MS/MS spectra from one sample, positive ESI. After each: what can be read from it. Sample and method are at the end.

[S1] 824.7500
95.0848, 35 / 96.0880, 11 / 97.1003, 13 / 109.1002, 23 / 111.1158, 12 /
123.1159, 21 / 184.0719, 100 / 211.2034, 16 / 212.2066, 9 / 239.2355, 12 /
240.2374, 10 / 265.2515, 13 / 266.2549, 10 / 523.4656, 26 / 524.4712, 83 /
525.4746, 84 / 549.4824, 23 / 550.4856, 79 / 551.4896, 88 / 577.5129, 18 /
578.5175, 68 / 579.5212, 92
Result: Low-mass fragments fit 123.1159 C9H15+, 111.1158 C8H15+, 109.1002 C8H13+, 97.1003 C7H13+, 95.0848 C7H11+. RT = 4051 s

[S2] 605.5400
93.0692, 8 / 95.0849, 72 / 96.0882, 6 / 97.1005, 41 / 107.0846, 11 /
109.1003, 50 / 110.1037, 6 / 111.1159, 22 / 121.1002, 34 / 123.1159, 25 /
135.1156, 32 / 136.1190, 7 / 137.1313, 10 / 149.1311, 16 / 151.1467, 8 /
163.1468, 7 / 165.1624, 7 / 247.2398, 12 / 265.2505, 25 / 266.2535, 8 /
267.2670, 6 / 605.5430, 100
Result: Low-mass fragments fit 165.1624 C12H21+, 163.1468 C12H19+, 151.1467 C11H19+, 149.1311 C11H17+, 137.1313 C10H17+, 135.1156 C10H15+, 123.1159 C9H15+, 121.1002 C9H13+, 111.1159 C8H15+, 109.1003 C8H13+, 107.0846 C8H11+, 97.1005 C7H13+, 95.0849 C7H11+, 93.0692 C7H9+. RT = 4063 s

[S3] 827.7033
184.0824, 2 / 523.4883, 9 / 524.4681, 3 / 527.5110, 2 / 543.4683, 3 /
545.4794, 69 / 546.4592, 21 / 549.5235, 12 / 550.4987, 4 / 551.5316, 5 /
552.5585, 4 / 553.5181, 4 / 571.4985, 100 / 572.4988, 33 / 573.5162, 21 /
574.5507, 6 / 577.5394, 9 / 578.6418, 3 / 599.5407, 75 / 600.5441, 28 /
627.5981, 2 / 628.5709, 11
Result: Ion formula C51H96NaO6+; adduct and structure open. This scan alone may not settle the call. RT = 4065 s

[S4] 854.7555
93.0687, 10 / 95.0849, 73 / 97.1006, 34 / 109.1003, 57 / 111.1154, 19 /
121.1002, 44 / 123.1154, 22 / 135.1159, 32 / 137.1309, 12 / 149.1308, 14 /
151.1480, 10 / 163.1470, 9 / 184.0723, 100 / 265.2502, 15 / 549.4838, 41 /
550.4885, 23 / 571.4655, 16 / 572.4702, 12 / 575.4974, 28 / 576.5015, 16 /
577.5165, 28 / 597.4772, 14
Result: Low-mass fragments fit 163.1470 C12H19+, 149.1308 C11H17+, 137.1309 C10H17+, 135.1159 C10H15+, 123.1154 C9H15+, 121.1002 C9H13+, 111.1154 C8H15+, 109.1003 C8H13+, 97.1006 C7H13+, 95.0849 C7H11+, 93.0687 C7H9+. RT = 4068 s

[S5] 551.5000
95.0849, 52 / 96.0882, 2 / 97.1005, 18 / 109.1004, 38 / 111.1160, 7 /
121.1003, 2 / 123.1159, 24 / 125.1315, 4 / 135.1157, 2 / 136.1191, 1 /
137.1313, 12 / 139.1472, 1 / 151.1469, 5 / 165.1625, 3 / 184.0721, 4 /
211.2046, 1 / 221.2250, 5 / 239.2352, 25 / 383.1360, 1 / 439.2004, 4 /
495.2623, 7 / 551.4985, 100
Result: Ion formula C35H67O4+; adduct and structure open. Likely class: Glycerolipids. RT = 4077 s.
Assigned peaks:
95.0849 C7H11+
97.1005 C7H13+
109.1004 C8H13+
111.1160 C8H15+
123.1159 C9H15+
125.1315 C9H17+
137.1313 C10H17+
151.1469 C11H19+
165.1625 C12H21+
221.2250 C16H29+
239.2352 C16H31O+
551.4985 C35H67O4+ (precursor)

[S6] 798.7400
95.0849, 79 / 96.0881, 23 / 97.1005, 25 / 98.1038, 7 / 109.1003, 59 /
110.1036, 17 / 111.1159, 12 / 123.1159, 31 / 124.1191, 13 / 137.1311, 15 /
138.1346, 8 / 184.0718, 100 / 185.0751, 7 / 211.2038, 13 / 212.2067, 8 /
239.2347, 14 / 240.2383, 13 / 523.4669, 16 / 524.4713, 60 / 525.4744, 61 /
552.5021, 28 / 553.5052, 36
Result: Low-mass fragments fit 137.1311 C10H17+, 123.1159 C9H15+, 111.1159 C8H15+, 109.1003 C8H13+, 97.1005 C7H13+, 95.0849 C7H11+. RT = 4080 s

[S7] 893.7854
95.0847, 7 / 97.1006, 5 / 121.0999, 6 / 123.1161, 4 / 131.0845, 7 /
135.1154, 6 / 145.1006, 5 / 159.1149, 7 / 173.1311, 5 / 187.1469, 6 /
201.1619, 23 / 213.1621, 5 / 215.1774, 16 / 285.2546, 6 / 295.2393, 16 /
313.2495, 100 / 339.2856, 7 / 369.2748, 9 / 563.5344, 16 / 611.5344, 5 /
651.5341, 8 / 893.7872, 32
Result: Low-mass fragments fit 159.1149 C12H15+, 145.1006 C11H13+, 135.1154 C10H15+, 131.0845 C10H11+, 121.0999 C9H13+, 95.0847 C7H11+. RT = 4168 s

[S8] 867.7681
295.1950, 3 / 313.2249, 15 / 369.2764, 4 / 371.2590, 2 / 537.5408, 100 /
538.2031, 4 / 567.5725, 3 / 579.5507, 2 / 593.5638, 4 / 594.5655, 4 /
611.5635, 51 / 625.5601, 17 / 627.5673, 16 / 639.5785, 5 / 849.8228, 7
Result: Tentative composition C57H103O5+. This scan alone may not settle the call. RT = 4181 s

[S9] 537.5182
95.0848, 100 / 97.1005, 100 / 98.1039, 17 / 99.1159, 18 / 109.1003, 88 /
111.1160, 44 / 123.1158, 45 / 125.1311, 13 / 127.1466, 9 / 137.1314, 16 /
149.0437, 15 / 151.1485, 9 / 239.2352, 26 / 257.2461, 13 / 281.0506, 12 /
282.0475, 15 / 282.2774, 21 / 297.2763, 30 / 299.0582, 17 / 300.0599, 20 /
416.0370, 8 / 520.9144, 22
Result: Low-mass fragments fit 137.1314 C10H17+, 127.1466 C9H19+, 125.1311 C9H17+, 123.1158 C9H15+, 111.1160 C8H15+, 109.1003 C8H13+, 99.1159 C7H15+, 97.1005 C7H13+, 95.0848 C7H11+. Tentative formulas, best first: C35H69O3+ 0.36. RT = 4183 s

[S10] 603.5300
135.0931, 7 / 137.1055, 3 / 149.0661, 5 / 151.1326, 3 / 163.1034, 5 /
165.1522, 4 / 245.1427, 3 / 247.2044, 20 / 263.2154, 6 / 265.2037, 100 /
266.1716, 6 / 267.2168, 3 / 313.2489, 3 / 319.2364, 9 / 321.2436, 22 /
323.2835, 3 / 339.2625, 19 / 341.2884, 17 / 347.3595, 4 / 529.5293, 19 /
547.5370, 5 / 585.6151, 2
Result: Tentative composition C39H71O4+. RT = 4187 s

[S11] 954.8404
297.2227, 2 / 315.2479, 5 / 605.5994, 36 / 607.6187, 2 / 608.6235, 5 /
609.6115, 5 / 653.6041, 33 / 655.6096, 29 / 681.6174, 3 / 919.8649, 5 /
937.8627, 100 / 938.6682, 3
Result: Tentative composition C61H112NO6+. This scan alone may not settle the call. Much of the strong signal is not assigned to this ion. RT = 4189 s

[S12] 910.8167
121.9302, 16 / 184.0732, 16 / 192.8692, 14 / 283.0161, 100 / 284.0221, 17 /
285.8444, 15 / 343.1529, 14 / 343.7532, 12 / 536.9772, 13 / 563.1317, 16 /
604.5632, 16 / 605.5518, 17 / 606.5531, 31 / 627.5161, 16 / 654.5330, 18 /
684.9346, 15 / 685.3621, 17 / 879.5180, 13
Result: Tentative composition C59H108NO5+. This scan alone may not settle the call. RT = 4198 s

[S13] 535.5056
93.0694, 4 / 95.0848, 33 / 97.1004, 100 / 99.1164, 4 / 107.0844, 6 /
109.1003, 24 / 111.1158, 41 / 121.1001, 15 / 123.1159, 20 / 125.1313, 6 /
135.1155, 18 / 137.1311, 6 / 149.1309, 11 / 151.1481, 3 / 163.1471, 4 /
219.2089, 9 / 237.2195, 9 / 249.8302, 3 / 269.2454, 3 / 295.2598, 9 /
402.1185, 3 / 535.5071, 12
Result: Tentative composition C35H67O3+. RT = 4202 s.
Assigned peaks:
93.0694 C7H9+
95.0848 C7H11+
97.1004 C7H13+
107.0844 C8H11+
109.1003 C8H13+
111.1158 C8H15+
121.1001 C9H13+
123.1159 C9H15+
125.1313 C9H17+
135.1155 C10H15+
137.1311 C10H17+
149.1309 C11H17+
163.1471 C12H19+
219.2089 C16H27+
237.2195 C16H29O+
295.2598 C19H35O2+
535.5071 C35H67O3+ (precursor)

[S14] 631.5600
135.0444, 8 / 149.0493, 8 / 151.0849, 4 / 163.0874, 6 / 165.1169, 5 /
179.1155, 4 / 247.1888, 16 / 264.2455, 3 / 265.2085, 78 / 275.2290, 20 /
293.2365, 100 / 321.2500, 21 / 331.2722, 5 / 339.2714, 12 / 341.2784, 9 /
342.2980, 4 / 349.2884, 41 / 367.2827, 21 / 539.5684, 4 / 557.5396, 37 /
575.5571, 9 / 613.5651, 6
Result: Ion formula C41H75O4+; adduct and structure open. This scan alone may not settle the call. RT = 4207 s

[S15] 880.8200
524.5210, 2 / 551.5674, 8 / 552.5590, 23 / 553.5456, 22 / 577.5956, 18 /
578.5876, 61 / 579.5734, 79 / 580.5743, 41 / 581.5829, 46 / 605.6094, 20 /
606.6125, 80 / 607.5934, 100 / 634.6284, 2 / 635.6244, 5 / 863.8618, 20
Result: Tentative composition C55H108NO6+. The selected precursor is its M+2 isotope peak. RT = 4218 s

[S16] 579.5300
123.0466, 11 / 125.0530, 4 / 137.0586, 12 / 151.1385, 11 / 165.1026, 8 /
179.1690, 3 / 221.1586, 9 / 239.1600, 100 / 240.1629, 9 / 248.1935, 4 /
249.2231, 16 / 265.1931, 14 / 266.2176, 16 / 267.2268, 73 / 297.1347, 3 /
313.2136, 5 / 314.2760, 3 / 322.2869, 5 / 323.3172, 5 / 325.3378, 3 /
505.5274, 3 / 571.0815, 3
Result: Ion formula C37H71O4+; adduct and structure open. This scan alone may not settle the call. RT = 4230 s

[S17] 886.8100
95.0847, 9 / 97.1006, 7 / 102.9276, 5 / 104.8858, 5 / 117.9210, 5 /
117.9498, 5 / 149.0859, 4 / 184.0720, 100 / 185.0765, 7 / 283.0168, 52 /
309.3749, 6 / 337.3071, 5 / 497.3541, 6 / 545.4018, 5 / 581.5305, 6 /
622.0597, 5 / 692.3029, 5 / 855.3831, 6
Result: Low-mass fragments fit 97.1006 C7H13+, 95.0847 C7H11+. RT = 4242 s

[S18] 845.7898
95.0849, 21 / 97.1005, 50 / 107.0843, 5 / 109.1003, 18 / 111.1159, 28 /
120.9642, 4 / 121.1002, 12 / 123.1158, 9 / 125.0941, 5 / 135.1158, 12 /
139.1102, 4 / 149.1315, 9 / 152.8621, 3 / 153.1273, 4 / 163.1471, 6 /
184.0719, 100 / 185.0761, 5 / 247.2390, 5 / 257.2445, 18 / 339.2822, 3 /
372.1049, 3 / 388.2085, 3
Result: Low-mass fragments fit 163.1471 C12H19+, 149.1315 C11H17+, 135.1158 C10H15+, 123.1158 C9H15+, 121.1002 C9H13+, 111.1159 C8H15+, 109.1003 C8H13+, 97.1005 C7H13+, 95.0849 C7H11+. RT = 4257 s

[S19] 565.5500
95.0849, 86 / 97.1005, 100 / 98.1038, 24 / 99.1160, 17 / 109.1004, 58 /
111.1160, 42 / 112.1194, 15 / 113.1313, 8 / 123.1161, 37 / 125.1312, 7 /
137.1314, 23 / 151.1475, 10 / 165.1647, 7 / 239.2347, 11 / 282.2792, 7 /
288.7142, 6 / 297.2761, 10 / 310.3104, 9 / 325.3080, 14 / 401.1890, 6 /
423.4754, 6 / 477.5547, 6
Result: Tentative formulas, best first: C37H73O3+ 0.75. Top candidate: [M+H]+ of C37H72O3. If C37H73O3+: peaks explained: 325.3080 C21H41O2+, 297.2761 C19H37O2+, 239.2347 C16H31O+, 151.1475 C11H19+, 137.1314 C10H17+, 125.1312 C9H17+, 123.1161 C9H15+, 113.1313 C8H17+, 111.1160 C8H15+, 109.1004 C8H13+, 99.1160 C7H15+, 97.1005 C7H13+, 95.0849 C7H11+. RT = 4260 s

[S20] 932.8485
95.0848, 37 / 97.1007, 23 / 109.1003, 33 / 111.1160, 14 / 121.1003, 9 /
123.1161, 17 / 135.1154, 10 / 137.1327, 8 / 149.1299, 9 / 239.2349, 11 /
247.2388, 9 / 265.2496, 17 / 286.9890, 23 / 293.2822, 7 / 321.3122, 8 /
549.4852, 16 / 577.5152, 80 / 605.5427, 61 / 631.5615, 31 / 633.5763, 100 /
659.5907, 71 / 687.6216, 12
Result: Tentative composition C59H112NO6+. RT = 4271 s

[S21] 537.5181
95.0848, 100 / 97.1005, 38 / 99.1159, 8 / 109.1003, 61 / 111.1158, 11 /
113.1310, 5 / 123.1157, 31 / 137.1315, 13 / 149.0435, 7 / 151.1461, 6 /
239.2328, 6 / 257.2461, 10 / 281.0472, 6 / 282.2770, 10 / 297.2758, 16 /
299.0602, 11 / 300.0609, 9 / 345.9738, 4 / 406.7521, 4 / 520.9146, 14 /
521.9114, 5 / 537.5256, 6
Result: Low-mass fragments fit 137.1315 C10H17+, 123.1157 C9H15+, 111.1158 C8H15+, 109.1003 C8H13+, 99.1159 C7H15+, 97.1005 C7H13+, 95.0848 C7H11+. Tentative formulas, best first: C35H69O3+ 0.45. RT = 4273 s

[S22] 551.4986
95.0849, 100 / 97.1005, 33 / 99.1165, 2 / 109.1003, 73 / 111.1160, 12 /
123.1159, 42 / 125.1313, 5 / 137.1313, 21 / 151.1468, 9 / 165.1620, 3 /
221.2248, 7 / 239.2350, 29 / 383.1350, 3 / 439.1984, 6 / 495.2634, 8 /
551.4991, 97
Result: Ion formula C35H67O4+; adduct and structure open. Likely class: Glycerolipids. RT = 4284 s.
Assigned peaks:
95.0849 C7H11+
97.1005 C7H13+
109.1003 C8H13+
111.1160 C8H15+
123.1159 C9H15+
125.1313 C9H17+
137.1313 C10H17+
151.1468 C11H19+
221.2248 C16H29+
239.2350 C16H31O+
551.4991 C35H67O4+ (precursor)

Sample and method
Sample origin: Homo sapiens
Acquired on: LTQ Orbitrap Velos
Preparation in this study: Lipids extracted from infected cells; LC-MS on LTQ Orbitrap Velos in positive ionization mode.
Material: cells
Strain: 2B4
Treatment: icSARS-CoV delta ORF6 mutant infection
Method: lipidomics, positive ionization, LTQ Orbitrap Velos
Time: 48 h post-infection
Dose: MOI 5
Data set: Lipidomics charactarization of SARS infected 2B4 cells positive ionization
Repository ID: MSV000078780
